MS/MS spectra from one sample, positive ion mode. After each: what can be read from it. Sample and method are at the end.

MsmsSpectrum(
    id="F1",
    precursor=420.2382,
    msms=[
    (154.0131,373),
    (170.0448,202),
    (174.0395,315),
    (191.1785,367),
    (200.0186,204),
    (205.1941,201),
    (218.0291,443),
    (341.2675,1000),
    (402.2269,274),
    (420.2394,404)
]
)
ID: Losses from the precursor: H2O to 402.2269. Small ions: 154.0131 C6H4NO4+. It comes off at 5.4 min.

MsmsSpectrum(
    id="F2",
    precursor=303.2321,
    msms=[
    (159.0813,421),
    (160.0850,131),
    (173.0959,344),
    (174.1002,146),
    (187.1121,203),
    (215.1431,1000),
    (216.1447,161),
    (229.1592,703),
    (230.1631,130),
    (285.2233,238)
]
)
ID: C20H31O2+; most likely C20H30O2 as [M+H]+. No structure assigned. It comes off at 5.4 min.

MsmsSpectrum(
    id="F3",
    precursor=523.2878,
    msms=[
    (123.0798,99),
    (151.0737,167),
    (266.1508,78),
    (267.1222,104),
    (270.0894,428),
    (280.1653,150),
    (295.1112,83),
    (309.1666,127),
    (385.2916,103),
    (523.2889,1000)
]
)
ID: Best ion formula, uncertain: C26H44NaO9+. This ion alone may not settle the call. It comes off at 5.5 min.

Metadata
Sample origin: Mortierella alpina
Acquired on: impact HD
Preparation in this study: Fungi grown on Cheerios-based solid medium, extracted, and analysed by LC-MS/MS on a Bruker impact HD QTOF.
Material: fungal culture extract
Medium: Cheerios-based medium
Project: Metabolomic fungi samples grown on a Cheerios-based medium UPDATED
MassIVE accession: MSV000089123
